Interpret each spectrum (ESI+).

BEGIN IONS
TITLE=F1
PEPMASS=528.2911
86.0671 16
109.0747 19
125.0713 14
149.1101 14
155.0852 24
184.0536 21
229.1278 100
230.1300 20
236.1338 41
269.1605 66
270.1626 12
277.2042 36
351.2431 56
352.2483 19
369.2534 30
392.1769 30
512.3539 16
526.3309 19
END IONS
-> Small ions: 155.0852 C12H11+, 125.0713 C6H9N2O+. Retention 201 s.

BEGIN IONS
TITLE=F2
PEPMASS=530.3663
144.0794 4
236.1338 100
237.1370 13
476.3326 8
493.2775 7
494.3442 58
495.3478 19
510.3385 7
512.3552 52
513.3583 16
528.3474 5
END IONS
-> Neutral losses: H2O to 512.3552, 2 H2O to 494.3442. Retention 223 s.

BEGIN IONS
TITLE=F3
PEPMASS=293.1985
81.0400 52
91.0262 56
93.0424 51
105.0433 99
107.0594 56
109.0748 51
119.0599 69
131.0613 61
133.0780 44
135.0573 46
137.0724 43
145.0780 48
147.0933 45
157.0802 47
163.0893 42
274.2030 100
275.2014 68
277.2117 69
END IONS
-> Small ions: 119.0599 C7H7N2+. Retention 217 s.

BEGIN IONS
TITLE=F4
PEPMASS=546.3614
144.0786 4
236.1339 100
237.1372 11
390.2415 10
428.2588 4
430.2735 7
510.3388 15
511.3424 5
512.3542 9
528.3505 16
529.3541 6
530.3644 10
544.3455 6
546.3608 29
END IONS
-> Neutral losses: H2O to 528.3505, 2 H2O to 510.3388. Retention 215 s.

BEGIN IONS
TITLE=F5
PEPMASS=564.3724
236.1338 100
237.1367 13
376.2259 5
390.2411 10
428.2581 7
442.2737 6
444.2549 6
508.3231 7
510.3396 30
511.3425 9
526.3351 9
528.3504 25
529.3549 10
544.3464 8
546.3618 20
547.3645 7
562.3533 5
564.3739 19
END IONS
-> Neutral losses: H2O to 546.3618, 2 H2O to 528.3504, 3 H2O to 510.3396. Retention 189 s.

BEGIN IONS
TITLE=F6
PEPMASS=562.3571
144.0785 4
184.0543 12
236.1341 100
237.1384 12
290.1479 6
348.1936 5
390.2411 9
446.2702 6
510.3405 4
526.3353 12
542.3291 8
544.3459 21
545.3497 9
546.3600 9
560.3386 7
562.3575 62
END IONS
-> Neutral losses: H2O to 544.3459, 2 H2O to 526.3353. Retention 214 s.

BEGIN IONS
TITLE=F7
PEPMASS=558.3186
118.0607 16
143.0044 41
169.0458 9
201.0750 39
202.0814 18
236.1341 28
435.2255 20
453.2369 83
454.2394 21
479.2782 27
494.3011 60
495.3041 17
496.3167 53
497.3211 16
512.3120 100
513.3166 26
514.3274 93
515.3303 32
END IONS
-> Neutral losses: CO2 to 514.3274, CH2O2 to 512.3120, CH2O2 + H2O to 494.3011. Retention 203 s.

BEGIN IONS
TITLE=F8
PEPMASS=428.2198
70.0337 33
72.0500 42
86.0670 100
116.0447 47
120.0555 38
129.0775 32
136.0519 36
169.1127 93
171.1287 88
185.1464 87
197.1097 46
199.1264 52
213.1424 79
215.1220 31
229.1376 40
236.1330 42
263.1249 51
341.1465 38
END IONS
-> Small ions: 120.0555 C6H6N3+. Retention 172 s.

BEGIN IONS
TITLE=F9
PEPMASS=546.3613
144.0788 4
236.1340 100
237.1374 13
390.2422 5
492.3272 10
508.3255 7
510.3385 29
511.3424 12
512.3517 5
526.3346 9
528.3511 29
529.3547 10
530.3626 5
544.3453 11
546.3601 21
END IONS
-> Neutral losses: H2O to 528.3511, 2 H2O to 510.3385. Retention 205 s.

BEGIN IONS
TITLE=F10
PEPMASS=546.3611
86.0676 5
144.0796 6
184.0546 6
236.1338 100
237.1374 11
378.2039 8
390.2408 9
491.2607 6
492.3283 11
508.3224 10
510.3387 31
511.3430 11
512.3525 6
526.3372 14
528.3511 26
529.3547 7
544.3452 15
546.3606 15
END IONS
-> Neutral losses: H2O to 528.3511, 2 H2O to 510.3387, 3 H2O to 492.3283. Retention 201 s.

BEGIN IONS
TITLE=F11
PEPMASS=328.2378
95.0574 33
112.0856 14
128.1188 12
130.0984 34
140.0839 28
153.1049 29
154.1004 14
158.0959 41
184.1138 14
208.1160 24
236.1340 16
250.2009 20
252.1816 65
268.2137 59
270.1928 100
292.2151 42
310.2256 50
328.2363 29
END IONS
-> Neutral losses: H2O to 310.2256, 2 H2O to 292.2151. Small ions: 158.0959 C11H12N+. Retention 196 s.

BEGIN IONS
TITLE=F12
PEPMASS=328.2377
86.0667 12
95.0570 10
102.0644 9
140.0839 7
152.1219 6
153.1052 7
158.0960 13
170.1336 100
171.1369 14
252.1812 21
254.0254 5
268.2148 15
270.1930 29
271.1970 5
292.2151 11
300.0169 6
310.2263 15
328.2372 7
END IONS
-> Neutral losses: H2O to 310.2263, 2 H2O to 292.2151, C2H4O2 to 268.2148. Small ions: 158.0960 C11H12N+. Retention 190 s.

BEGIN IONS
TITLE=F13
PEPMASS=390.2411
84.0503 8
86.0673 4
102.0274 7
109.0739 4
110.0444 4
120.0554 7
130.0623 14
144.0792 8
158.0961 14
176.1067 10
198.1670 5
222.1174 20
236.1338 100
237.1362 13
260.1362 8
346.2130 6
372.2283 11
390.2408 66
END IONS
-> Neutral losses: H2O to 372.2283. Small ions: 158.0961 C11H12N+, 120.0554 C6H6N3+. Retention 177 s.

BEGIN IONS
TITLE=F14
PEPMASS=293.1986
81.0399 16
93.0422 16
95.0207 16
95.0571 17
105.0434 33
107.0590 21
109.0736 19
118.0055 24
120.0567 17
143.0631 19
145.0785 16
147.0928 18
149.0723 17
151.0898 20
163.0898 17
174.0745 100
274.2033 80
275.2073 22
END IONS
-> No annotation. Retention 212 s.

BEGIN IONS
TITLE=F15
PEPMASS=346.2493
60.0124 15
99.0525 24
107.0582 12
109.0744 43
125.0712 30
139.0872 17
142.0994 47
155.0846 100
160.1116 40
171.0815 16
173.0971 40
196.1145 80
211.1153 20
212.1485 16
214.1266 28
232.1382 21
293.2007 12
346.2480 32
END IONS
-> Small ions: 160.1116 C11H14N+, 139.0872 C7H11N2O+, 125.0712 C6H9N2O+. Retention 204 s.

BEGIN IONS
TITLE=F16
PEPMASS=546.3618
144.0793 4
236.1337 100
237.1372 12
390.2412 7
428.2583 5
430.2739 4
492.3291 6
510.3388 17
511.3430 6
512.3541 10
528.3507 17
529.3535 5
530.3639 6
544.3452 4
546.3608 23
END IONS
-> Neutral losses: H2O to 528.3507, 2 H2O to 510.3388. Retention 213 s.

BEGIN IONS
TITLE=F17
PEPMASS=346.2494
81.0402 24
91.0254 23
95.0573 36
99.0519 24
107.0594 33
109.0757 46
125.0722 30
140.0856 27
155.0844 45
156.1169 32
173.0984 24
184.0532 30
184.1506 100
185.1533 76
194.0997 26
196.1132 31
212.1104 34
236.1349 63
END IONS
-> Small ions: 109.0757 C6H9N2+. Retention 207 s.

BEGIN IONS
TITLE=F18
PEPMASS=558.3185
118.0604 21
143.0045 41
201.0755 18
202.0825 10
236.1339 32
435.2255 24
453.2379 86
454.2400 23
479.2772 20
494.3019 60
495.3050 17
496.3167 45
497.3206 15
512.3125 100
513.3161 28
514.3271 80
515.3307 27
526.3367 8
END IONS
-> Neutral losses: CO2 to 514.3271, CH2O2 to 512.3125, CH2O2 + H2O to 494.3019. Retention 204 s.

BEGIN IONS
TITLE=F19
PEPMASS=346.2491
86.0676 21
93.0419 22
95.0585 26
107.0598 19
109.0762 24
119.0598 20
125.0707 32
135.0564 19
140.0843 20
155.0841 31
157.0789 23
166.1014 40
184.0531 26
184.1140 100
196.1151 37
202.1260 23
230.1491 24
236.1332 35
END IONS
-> Small ions: 119.0598 C7H7N2+, 109.0762 C6H9N2+, 107.0598 C6H7N2+. Retention 203 s.

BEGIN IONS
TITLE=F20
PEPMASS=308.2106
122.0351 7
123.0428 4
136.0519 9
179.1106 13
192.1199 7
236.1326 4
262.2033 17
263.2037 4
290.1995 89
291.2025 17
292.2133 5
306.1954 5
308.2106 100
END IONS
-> Neutral losses: H2O to 290.1995, CH2O2 to 262.2033. Tentative formulas, best first: C13H31N3O3P+ (score 0.62, explains 61%). Top candidate: [M+H]+ of C13H30N3O3P. Retention 213 s.

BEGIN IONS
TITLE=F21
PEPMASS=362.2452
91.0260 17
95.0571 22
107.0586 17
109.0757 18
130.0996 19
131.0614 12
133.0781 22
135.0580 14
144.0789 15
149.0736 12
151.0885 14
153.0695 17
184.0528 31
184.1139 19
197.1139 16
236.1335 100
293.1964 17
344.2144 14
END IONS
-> Small ions: 109.0757 C6H9N2+. Retention 211 s.

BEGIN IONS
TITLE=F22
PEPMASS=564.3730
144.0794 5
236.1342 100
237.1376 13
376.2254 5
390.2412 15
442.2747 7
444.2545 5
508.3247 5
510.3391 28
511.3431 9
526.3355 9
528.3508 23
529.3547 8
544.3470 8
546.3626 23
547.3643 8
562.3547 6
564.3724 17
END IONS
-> Neutral losses: H2O to 546.3626, 2 H2O to 528.3508, 3 H2O to 510.3391. Retention 191 s.

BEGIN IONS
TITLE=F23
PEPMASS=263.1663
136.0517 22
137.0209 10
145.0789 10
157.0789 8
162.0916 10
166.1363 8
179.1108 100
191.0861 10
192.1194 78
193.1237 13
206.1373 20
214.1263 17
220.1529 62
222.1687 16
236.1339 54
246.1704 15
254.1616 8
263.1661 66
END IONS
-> Unknown. Retention 195 s.

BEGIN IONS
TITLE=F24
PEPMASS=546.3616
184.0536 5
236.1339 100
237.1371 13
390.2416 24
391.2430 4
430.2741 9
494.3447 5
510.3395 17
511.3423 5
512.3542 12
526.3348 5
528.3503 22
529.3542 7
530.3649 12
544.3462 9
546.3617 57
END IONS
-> Neutral losses: H2O to 528.3503, 2 H2O to 510.3395. Retention 218 s.

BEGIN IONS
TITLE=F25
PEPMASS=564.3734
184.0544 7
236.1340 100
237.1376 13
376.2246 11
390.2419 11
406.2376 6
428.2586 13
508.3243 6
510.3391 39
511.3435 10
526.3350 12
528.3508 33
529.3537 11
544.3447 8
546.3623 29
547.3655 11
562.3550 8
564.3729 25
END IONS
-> Neutral losses: H2O to 546.3623, 2 H2O to 528.3508, 3 H2O to 510.3391. Retention 193 s.

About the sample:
Organism or sample type: Suillellus amygdalinus
Instrument: impact HD
Study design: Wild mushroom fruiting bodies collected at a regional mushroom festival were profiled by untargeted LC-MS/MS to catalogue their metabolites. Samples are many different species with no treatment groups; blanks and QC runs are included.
Extract: methanol
Material: mushroom fruiting body tissue
Setting: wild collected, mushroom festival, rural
Dataset: Mount Pisgah Mushrooms 2019 Samples
Tags: Mushrooms, Mount Pisgah
